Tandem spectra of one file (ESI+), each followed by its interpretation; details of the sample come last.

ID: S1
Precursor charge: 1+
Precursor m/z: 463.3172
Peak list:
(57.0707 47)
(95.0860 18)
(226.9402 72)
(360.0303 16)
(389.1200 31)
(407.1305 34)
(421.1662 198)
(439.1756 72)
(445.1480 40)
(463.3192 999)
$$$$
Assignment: By mass alone: 95.0860 C7H11+. Retention 1040 s.

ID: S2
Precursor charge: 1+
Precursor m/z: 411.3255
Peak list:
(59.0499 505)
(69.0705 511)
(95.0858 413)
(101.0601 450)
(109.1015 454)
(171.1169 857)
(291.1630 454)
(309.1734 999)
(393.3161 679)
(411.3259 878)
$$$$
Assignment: Ion formula probably C28H43O2+. Confidence 0.84. Retention 1042 s.
Annotated peaks: 411.3259 C28H43O2+ precursor | 393.3161 C28H41O+ (H2O lost) | 171.1169 C13H15+ | 109.1015 C8H13+ | 101.0601 C5H9O2+ | 95.0858 C7H11+ | 69.0705 C5H9+ | 59.0499 C3H7O+

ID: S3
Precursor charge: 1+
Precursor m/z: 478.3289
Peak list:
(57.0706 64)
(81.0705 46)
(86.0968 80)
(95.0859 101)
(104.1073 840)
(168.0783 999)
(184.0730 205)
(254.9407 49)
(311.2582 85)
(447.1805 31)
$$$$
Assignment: Ion formula probably C24H49NO6P+. Likely class: Glycerophospholipids. A better scan would help confirm this. Confidence 0.74. Retention 1042 s.
Annotated peaks: 311.2582 C19H35O3+ (C5H14NO3P lost) | 184.0730 C5H15NO4P+ | 168.0783 C5H15NO3P+ | 104.1073 C5H14NO+ | 95.0859 C7H11+ | 86.0968 C5H12N+ | 81.0705 C6H9+ | 57.0706 C4H9+

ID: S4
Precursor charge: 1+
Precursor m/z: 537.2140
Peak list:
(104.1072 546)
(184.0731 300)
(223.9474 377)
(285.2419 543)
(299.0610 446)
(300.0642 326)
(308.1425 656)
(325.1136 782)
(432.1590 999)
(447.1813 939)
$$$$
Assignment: By mass alone: 104.1072 C5H14NO+. Commonly read as 104.1072 (choline), though other structures fit. Retention 1043 s.

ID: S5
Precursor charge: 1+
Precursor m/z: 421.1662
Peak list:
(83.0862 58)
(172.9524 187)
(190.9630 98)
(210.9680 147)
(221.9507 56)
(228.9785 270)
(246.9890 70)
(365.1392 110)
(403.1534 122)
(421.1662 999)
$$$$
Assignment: By mass alone: 83.0862 C6H11+. Retention 1044 s.

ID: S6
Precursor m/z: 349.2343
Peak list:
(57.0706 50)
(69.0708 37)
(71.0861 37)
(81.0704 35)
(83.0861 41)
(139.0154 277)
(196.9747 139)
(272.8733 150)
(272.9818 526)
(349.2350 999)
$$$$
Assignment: By mass alone: 83.0861 C6H11+, 81.0704 C6H9+, 71.0861 C5H11+, 57.0706 C4H9+. Retention 1045 s.

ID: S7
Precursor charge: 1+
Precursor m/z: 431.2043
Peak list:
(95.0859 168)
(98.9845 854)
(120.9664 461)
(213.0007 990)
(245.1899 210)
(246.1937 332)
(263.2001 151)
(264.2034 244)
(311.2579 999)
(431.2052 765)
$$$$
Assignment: By mass alone: 95.0859 C7H11+. Retention 1045 s.

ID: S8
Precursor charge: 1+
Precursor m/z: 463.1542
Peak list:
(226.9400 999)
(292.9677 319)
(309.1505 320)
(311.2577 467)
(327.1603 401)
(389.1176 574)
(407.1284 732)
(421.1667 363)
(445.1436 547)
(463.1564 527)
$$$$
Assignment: No annotation. Retention 1046 s.

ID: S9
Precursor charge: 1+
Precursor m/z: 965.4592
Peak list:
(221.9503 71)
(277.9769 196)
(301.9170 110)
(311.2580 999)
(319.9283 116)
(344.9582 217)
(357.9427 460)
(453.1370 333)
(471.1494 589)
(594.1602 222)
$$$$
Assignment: No annotation. Retention 1047 s.

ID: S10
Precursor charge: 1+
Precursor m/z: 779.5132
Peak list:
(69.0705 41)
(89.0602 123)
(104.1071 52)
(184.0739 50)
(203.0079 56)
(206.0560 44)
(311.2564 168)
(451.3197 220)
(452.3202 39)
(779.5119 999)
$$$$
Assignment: By mass alone: 104.1071 C5H14NO+, 89.0602 C4H9O2+, 69.0705 C5H9+. Commonly read as 104.1071 (choline), 89.0602 (polyethylene glycol unit), though other structures fit. Retention 1047 s.

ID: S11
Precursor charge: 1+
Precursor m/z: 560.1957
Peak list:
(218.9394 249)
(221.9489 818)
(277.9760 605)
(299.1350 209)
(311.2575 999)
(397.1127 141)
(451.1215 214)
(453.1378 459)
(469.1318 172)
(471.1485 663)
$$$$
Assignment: No annotation. Retention 1047 s.

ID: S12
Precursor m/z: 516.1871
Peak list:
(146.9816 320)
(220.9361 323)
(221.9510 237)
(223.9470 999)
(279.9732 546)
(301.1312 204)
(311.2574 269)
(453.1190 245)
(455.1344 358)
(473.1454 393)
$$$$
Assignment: Reads as calcium adduct ion (CaC17H37N4O9Cl+). Confidence 0.52. Retention 1049 s.

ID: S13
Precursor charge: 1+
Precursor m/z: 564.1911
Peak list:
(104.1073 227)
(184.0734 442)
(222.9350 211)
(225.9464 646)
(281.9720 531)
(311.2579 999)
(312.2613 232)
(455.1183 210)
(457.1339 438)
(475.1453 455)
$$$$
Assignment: By mass alone: 104.1073 C5H14NO+. Commonly read as 104.1073 (choline), though other structures fit. Retention 1051 s.

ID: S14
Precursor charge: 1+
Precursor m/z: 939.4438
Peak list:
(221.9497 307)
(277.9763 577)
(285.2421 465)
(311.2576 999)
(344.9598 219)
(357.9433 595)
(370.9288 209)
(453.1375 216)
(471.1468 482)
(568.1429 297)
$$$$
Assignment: Not annotated. Retention 1052 s.

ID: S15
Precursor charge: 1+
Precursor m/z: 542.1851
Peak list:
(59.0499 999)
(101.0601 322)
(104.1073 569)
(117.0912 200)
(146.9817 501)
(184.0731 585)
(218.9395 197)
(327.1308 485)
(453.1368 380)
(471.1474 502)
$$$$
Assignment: Tentative formulas, best first: C23H37NNaO8S2+, score 0.14. By mass alone: 117.0912 C6H13O2+, 104.1073 C5H14NO+, 101.0601 C5H9O2+, 59.0499 C3H7O+. Commonly read as 104.1073 (choline), though other structures fit. Retention 1053 s.

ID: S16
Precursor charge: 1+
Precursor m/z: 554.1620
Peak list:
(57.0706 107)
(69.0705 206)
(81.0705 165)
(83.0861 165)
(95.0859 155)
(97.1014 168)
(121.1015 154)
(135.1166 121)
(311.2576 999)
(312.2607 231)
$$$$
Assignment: By mass alone: 135.1166 C10H15+, 121.1015 C9H13+, 97.1014 C7H13+, 95.0859 C7H11+, 83.0861 C6H11+, 81.0705 C6H9+, 69.0705 C5H9+, 57.0706 C4H9+. Retention 1055 s.

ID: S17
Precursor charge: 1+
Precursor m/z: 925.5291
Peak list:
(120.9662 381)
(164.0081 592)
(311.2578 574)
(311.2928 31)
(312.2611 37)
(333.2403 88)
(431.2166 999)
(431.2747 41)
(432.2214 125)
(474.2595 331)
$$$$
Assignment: A weak lead: LPE 16:1, C21H42NO7P, [2M+Na]+. This ion alone may not settle the call. Confidence 0.62. Retention 1055 s.
Annotated peaks: 474.2595 C21H42NNaO7P+ | 311.2578 C19H35O3+ | 164.0081 C2H8NNaO4P+

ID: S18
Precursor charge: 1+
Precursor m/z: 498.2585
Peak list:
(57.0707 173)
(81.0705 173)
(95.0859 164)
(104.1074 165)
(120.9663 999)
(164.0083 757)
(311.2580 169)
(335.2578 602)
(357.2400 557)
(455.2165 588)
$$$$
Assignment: The ion is C23H42NNaO7P+. Likely class: Glycerophospholipids. Confidence 0.97. Retention 1056 s.
Annotated peaks: 455.2165 C21H37NaO7P+ (C2H5N lost) | 357.2400 C21H34NaO3+ (C2H8NO4P lost) | 311.2580 C19H35O3+ (C4H7NNaO4P lost) | 164.0083 C2H8NNaO4P+ | 104.1074 C5H14NO+ | 95.0859 C7H11+ | 81.0705 C6H9+ | 57.0707 C4H9+

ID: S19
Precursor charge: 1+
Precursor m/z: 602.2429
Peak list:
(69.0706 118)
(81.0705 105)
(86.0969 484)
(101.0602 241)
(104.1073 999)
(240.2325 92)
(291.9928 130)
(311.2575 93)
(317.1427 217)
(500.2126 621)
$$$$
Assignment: Tentative formulas, best first: C26H45NNaO9S2+, score 0.47. By mass alone: 104.1073 C5H14NO+, 101.0602 C5H9O2+, 86.0969 C5H12N+, 81.0705 C6H9+, 69.0706 C5H9+. Commonly read as 104.1073 (choline), 86.0969 (leucine or isoleucine immonium), though other structures fit. Retention 1057 s.

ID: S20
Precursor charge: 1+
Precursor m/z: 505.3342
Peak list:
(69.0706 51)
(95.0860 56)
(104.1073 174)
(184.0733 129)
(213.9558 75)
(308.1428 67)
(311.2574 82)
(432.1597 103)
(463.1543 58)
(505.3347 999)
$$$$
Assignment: By mass alone: 104.1073 C5H14NO+, 95.0860 C7H11+, 69.0706 C5H9+. Commonly read as 104.1073 (choline), though other structures fit. Retention 1058 s.

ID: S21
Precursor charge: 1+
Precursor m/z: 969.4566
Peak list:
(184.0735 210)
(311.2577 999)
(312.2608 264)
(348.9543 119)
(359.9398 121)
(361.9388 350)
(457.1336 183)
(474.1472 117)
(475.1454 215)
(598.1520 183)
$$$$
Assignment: Not annotated. Retention 1059 s.

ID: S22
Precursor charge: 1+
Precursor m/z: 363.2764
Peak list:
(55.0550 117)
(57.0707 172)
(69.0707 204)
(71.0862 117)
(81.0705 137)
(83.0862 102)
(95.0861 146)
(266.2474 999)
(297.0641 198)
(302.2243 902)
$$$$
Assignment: By mass alone: 95.0861 C7H11+, 83.0862 C6H11+, 81.0705 C6H9+, 71.0862 C5H11+, 69.0707 C5H9+, 57.0707 C4H9+, 55.0550 C4H7+. Retention 1059 s.

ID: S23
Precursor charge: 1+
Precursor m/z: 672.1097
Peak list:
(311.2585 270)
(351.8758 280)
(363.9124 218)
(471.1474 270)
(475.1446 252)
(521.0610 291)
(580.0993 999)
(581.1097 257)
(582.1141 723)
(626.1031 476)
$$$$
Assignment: Not annotated. Retention 1064 s.

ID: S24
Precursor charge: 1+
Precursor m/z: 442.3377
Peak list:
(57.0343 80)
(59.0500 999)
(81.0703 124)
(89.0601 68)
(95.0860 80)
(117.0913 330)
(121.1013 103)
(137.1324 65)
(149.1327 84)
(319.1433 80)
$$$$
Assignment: Likely PPG (7), CC(O)COC(C)COC(C)COC(C)COC(C)COC(C)COC(C)CO or a close isomer (C21H44O8, [M+NH4]+). Likely class: Organooxygen compounds. Confidence 0.85. Retention 1065 s.
Annotated peaks: 149.1327 C11H17+ | 137.1324 C10H17+ | 121.1013 C9H13+ | 117.0913 C6H13O2+ | 95.0860 C7H11+ | 89.0601 C4H9O2+ | 81.0703 C6H9+ | 59.0500 C3H7O+ | 57.0343 C3H5O+
Candidates for C21H44O8 [M+NH4]+, with the chance of each: PPG (7), CC(O)COC(C)COC(C)COC(C)COC(C)COC(C)COC(C)CO (0.31) | CC(O)COCC(C)OCC(C)OCC(C)OCC(C)OCC(C)OCC(C)O (0.06) | not listed (0.63)

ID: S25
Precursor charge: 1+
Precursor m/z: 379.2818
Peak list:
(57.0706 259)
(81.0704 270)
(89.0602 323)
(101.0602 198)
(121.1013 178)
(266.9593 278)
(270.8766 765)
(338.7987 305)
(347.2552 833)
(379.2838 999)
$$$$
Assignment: By mass alone: 121.1013 C9H13+, 101.0602 C5H9O2+, 89.0602 C4H9O2+, 81.0704 C6H9+, 57.0706 C4H9+. Commonly read as 89.0602 (polyethylene glycol unit), though other structures fit. Retention 1066 s.

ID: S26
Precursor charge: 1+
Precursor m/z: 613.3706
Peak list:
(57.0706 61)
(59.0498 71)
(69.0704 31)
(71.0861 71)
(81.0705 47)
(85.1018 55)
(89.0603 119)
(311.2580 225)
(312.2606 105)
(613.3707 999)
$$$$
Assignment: Ion formula probably C34H54NaO8+. A better scan would help confirm this. Confidence 0.64. Retention 1068 s.
Annotated peaks: 613.3707 C34H54NaO8+ precursor | 311.2580 C19H35O3+ | 85.1018 C6H13+ | 81.0705 C6H9+ | 71.0861 C5H11+ | 69.0704 C5H9+ | 59.0498 C3H7O+ | 57.0706 C4H9+

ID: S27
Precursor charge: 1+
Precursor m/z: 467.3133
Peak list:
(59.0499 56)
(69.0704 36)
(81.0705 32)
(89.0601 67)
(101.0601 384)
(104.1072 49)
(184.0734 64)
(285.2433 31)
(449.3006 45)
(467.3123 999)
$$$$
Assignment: By mass alone: 104.1072 C5H14NO+, 101.0601 C5H9O2+, 89.0601 C4H9O2+, 81.0705 C6H9+, 69.0704 C5H9+, 59.0499 C3H7O+. Commonly read as 89.0601 (polyethylene glycol unit), though other structures fit. Retention 1073 s.

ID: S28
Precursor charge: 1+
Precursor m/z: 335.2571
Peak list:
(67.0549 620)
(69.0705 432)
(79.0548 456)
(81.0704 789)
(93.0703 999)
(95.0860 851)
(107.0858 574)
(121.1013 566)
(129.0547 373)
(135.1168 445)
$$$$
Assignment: A weak lead: MG 18:3, C21H36O4, [M+H-H2O]+. Confidence 0.66. Retention 1075 s.
Annotated peaks: 135.1168 C10H15+ | 129.0547 C6H9O3+ | 121.1013 C9H13+ | 107.0858 C8H11+ | 95.0860 C7H11+ | 93.0703 C7H9+ | 81.0704 C6H9+ | 79.0548 C6H7+ | 69.0705 C5H9+ | 67.0549 C5H7+

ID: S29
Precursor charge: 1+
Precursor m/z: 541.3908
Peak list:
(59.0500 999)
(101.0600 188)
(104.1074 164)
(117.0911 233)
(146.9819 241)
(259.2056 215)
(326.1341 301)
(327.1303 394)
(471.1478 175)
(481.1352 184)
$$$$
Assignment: By mass alone: 117.0911 C6H13O2+, 104.1074 C5H14NO+, 101.0600 C5H9O2+, 59.0500 C3H7O+. Commonly read as 104.1074 (choline), though other structures fit. Retention 1080 s.

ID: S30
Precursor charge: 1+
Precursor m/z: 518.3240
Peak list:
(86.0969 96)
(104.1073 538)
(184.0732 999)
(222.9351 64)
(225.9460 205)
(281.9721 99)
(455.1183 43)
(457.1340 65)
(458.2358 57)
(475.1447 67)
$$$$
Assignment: Ion C26H49NO7P+, likely [M+H]+ of C26H48NO7P; structure open. Likely class: Glycerophospholipids. Confidence 0.86. Retention 1081 s.
Annotated peaks: 184.0732 C5H15NO4P+ | 104.1073 C5H14NO+ | 86.0969 C5H12N+

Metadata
Sample origin: Bathymodiolus azoricus
Instrument: Q Exactive
Preparation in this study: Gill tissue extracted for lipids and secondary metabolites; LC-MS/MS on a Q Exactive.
Material: gill tissue
Data set: Bathymodiolus comp
